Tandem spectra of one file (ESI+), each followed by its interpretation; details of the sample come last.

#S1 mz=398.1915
strong (>30%): 352.1860 [C17H26N3O5+] 398.1911 [C18H28N3O7+ precursor]
medium (5-30%): 120.0445 [C7H6NO+] 195.1048 334.1763 [C17H24N3O4+]
Tentative composition C18H28N3O7+. Estimated probability 0.65. tR 135 s.

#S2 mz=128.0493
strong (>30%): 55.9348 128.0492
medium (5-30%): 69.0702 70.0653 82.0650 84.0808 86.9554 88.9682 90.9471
The ion is C9H6N+. This ion alone may not settle the call. tR 139 s.

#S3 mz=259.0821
strong (>30%): 259.0814 [C12H11N4O3+ precursor]
medium (5-30%): 188.0815 [C10H10N3O+] 232.0709 [C11H10N3O3+]
weak (<5%): 66.9892 124.0839 175.0604 [C8H7N4O+]
C12H11N4O3+; most likely C12H10N4O3 as [M+H]+. No structure assigned. Estimated probability 0.72. tR 142 s.
Possible structures for C12H10N4O3 [M+H]+ (probability): 0.11 Cc1cc2[nH]c3nc(=O)[nH]c(=O)c-3nc2c(O)c1C (in silico); 0.05 Cn1c2nc3ccccc3[n+](=O)c-2c([O-])n(C)c1=O; 0.03 8-methoxy-7-methyl-1H-benzo[g]pteridine-2,4-dione, COc1cc2nc3[nH]c(=O)[nH]c(=O)c3nc2cc1C; 0.81 something else

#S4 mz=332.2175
strong (>30%): 72.0809 [C4H10N+] 74.0601 [C3H8NO+] 128.1067 [C7H14NO+] 173.1282 [C8H17N2O2+] 201.1229 [C9H17N2O3+] 233.1493 [C10H21N2O4+]
medium (5-30%): 82.0280 [C4H4NO+] 86.0964 [C5H12N+] 100.9625 132.1015 [C6H14NO2+] 187.1443 [C9H19N2O2+]
C15H30N3O5+; most likely C15H29N3O5 as [M+H]+. No structure assigned. Class: Polypeptides. Estimated probability 1.00. tR 143 s.
Possible structures for C15H29N3O5 [M+H]+ (probability): 0.16 Val-Thr-Leu, CC(C)CC(NC(=O)C(NC(=O)C(N)C(C)C)C(C)O)C(=O)O; 0.06 Val-Thr-Ile, CCC(C)C(NC(=O)C(NC(=O)C(N)C(C)C)C(C)O)C(=O)O; 0.78 something else

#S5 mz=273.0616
strong (>30%): 273.0612 [C12H9N4O4+ precursor]
medium (5-30%): 146.0521 202.0605 [C10H8N3O2+] 246.0509 [C11H8N3O4+] 255.1115
weak (<5%): 82.0898
Tentative composition C12H9N4O4+. Estimated probability 0.53. tR 145 s.
Possible structures for C12H8N4O4 [M+H]+ (probability): 0.12 7-methyl-2,4-dioxo-1H-benzo[g]pteridine-8-carboxylic acid, Cc1cc2nc3c(=O)[nH]c(=O)[nH]c3nc2cc1C(=O)O; 0.04 8-methyl-2,4-dioxo-1H-benzo[g]pteridine-7-carboxylic acid, Cc1cc2nc3[nH]c(=O)[nH]c(=O)c3nc2cc1C(=O)O; 0.04 10-methyl-2,4-dioxobenzo[g]pteridine-7-carboxylic acid, Cn1c2nc(=O)[nH]c(=O)c-2nc2cc(C(=O)O)ccc21; 0.80 something else

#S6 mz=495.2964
strong (>30%): 100.0756 [C5H10NO+] 495.2961 [C28H39N4O4+ precursor]
medium (5-30%): 56.0498 [C3H6N+] 84.0807 [C5H10N+] 86.0965 [C5H12N+] 112.1118 [C7H14N+] 129.1384 [C7H17N2+] 155.1177 [C8H15N2O+] 167.1484 253.0869 253.3124 271.0949 [C14H13N3O3+•] 452.2548 [C26H34N3O4+] 466.2708 [C27H36N3O4+]
weak (<5%): 98.0600 [C5H8NO+] 137.9287
C28H39N4O4+; most likely C28H38N4O4 as [M+H]+. No structure assigned. Estimated probability 0.89. tR 148 s.
Possible structures for C28H38N4O4 [M+H]+ (probability): 0.13 O=C1CC2NCCCNCCCCN(CCCN1)C(=O)CCc1ccc(O)c(c1)Oc1ccc2cc1 (in silico); 0.03 O=C1CC(c2ccc(O)cc2)NCCCNCCCCN(C(=O)C=Cc2ccc(O)cc2)CCCN1; 0.84 something else

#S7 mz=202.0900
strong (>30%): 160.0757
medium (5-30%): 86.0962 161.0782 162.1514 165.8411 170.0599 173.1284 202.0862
Fragments with one fitting formula: 86.0962 C5H12N+. tR 151 s.

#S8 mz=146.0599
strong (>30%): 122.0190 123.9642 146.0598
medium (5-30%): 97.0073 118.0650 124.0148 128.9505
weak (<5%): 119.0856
The ion is C9H8NO+. A better scan would help confirm this. Much of the strong signal is not assigned to this ion. tR 152 s.

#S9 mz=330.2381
strong (>30%): 72.0810 [C4H10N+] 171.1492 [C9H19N2O+]
medium (5-30%): 86.0965 [C5H12N+] 199.1442 [C10H19N2O2+] 238.0367 266.0342
C16H32N3O4+; most likely C16H31N3O4 as [M+H]+. No structure assigned. Estimated probability 0.98. tR 153 s.
Possible structures for C16H31N3O4 [M+H]+ (probability): 0.29 Val-Val-Leu, CC(C)CC(NC(=O)C(NC(=O)C(N)C(C)C)C(C)C)C(=O)O; 0.18 Val-Val-Ile, CCC(C)C(NC(=O)C(NC(=O)C(N)C(C)C)C(C)C)C(=O)O; 0.53 something else

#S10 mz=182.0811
strong (>30%): 123.0440 [C7H7O2+] 136.0755 [C8H10NO+] 165.0546 [C9H9O3+]
medium (5-30%): 91.0542 [C7H7+] 118.9672 119.0490 [C8H7O+] 121.1015 122.0968 140.0681 147.0443 [C9H7O2+] 164.0712 [C9H10NO2+] 177.0434 182.0816 [C9H12NO3+ precursor]
weak (<5%): 113.9638
Likely Tyrosine, NC(Cc1ccc(O)cc1)C(=O)O or a close isomer (C9H11NO3, [M+H]+). Class: Carboxylic acids and derivatives. Estimated probability 0.83. tR 155 s.
Possible structures for C9H11NO3 [M+H]+ (probability): 0.44 Tyrosine, NC(Cc1ccc(O)cc1)C(=O)O; 0.56 something else

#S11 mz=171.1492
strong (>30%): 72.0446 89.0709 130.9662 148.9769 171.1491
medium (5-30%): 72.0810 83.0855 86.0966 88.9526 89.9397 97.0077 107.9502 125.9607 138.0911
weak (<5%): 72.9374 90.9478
Tentative composition C9H19N2O+. tR 155 s.

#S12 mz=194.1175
strong (>30%): 133.1011 [C10H13+] 135.0438 [C8H7O2+] 194.1170 [C11H16NO2+ precursor]
medium (5-30%): 58.0656 [C3H8N+] 71.9521 91.0540 [C7H7+] 105.0697 [C8H9+] 134.1042 147.1168 175.1120
weak (<5%): 136.0469
C11H16NO2+; most likely C11H15NO2 as [M+H]+. No structure assigned. Estimated probability 0.80. tR 156 s.

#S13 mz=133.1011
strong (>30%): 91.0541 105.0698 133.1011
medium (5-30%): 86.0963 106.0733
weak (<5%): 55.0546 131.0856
Neutral losses: C2H4 to 105.0698, C3H6 to 91.0541. Fragments with one fitting formula: 105.0698 C8H9+, 91.0541 C7H7+. tR 157 s.

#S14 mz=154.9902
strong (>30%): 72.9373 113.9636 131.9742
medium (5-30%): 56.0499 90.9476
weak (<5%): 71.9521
Reads as inorganic or metal-containing ion. Estimated probability 0.80. tR 158 s.

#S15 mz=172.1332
strong (>30%): 56.0499 [C3H6N+] 109.1011 [C8H13+] 130.9663 148.9769 154.1225 [C9H16NO+]
medium (5-30%): 67.0545 [C5H7+] 69.0702 [C5H9+] 72.0446 [C3H6NO+] 86.0964 [C5H12N+] 89.0709 89.9398 107.9505 119.0855 [C9H11+] 125.9612 128.1069 [C7H14NO+] 137.0960 [C9H13O+] 149.9403 172.1329 [C9H18NO2+ precursor]
Likely gabapentin, NCC1(CC(=O)O)CCCCC1 (C9H17NO2, [M+H]+). Estimated probability 0.70. tR 158 s.
Possible structures for C9H17NO2 [M+H]+ (probability): 0.70 gabapentin, NCC1(CC(=O)O)CCCCC1; 0.30 something else

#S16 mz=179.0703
strong (>30%): 137.0596 [C8H9O2+] 179.0704 [C10H11O3+ precursor]
medium (5-30%): 56.9652 97.9910 119.0488 [C8H7O+]
weak (<5%): 91.0541 [C7H7+] 116.0018 164.0475
C10H11O3+; most likely C10H10O3 as [M+H]+. No structure assigned. Estimated probability 0.84. tR 159 s.

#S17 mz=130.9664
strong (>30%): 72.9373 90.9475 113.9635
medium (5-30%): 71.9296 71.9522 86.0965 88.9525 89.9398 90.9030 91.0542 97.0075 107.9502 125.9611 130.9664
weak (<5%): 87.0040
Reads as inorganic or metal-containing ion. Estimated probability 0.80. tR 159 s.

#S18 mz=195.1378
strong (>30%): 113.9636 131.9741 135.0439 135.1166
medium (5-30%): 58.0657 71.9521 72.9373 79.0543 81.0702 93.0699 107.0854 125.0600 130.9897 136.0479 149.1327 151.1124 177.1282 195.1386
The ion is C12H19O2+. A better scan would help confirm this. tR 161 s.

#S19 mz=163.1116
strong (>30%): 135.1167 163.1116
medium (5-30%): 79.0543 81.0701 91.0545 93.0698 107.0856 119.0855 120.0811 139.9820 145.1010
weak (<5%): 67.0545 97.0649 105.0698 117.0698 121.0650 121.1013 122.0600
Ranked ion formulas (unconfirmed): C11H15O+ (score 0.96, explains 79%). If C11H15O+: assigned ions: 145.1010 C11H13+, 135.1167 C10H15+, 121.1013 C9H13+, 121.0650 C8H9O+, 119.0855 C9H11+, 117.0698 C9H9+, 107.0856 C8H11+, 105.0698 C8H9+, 97.0649 C6H9O+, 93.0698 C7H9+, 91.0545 C7H7+, 81.0701 C6H9+, 79.0543 C6H7+, 67.0545 C5H7+. Neutral losses: H2O to 145.1010, CO to 135.1167, C2H2O to 121.1013. tR 162 s.

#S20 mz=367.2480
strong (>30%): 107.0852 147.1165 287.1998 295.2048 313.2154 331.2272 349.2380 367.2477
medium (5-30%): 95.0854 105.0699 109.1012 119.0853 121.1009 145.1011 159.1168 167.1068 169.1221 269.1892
Neutral losses: H2O to 349.2380, 2 H2O to 331.2272, 3 H2O to 313.2154. Fragments with one fitting formula: 169.1221 C10H17O2+, 167.1068 C10H15O2+, 159.1168 C12H15+, 147.1165 C11H15+, 145.1011 C11H13+, 121.1009 C9H13+, 119.0853 C9H11+, 109.1012 C8H13+, 107.0852 C8H11+, 105.0699 C8H9+, 95.0854 C7H11+. tR 164 s.

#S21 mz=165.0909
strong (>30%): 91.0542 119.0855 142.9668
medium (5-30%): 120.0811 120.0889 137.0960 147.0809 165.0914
Neutral losses: CO to 137.0960, CH2O2 to 119.0855. Fragments with one fitting formula: 137.0960 C9H13O+, 120.0811 C8H10N+, 119.0855 C9H11+, 91.0542 C7H7+. tR 165 s.

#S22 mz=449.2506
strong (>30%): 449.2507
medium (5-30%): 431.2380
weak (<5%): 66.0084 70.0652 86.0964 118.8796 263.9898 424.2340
Fragments with one fitting formula: 86.0964 C5H12N+, 70.0652 C4H8N+. tR 165 s.

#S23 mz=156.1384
strong (>30%): 69.0701 [C5H9+] 86.0965 [C5H12N+] 156.1383 [C9H18NO+ precursor]
medium (5-30%): 56.9652 57.0703 [C4H9+] 71.0858 [C5H11+] 72.0809 [C4H10N+] 72.9374 97.1010 [C7H13+] 111.1168 [C8H15+] 113.9636 114.9655 115.9639 139.1114 [C9H15O+]
weak (<5%): 55.0547 [C4H7+] 73.9377 110.0710 131.9747
Tentatively the lipid FA 9:1 amide (C9H17NO, [M+H]+). Estimated probability 0.56. tR 167 s.

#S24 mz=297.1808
strong (>30%): 139.0502 [C6H7N2O2+] 232.9284 297.1792 [C15H25N2O4+ precursor]
medium (5-30%): 86.0970 [C5H12N+] 187.2324 250.9383
C15H25N2O4+; most likely C15H24N2O4 as [M+H]+. No structure assigned. A better scan would help confirm this. Estimated probability 0.78. tR 168 s.
Possible structures for C15H24N2O4 [M+H]+ (probability): 0.10 CCOC(=O)c1cnn(C)c1COC1CCCC(OC)C1; 0.90 something else

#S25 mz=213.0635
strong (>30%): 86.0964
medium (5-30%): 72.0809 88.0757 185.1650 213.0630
Tentative composition C10H10N2NaO2+. This ion alone may not settle the call. Much of the strong signal is not assigned to this ion. tR 173 s.

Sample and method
Organism or sample type: Rattus
Mass spectrometer: Q Exactive
Preparation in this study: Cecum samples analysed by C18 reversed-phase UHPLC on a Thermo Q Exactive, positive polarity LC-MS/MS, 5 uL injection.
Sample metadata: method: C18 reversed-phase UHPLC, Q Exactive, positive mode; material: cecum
Project: SEED - Rat Cecum
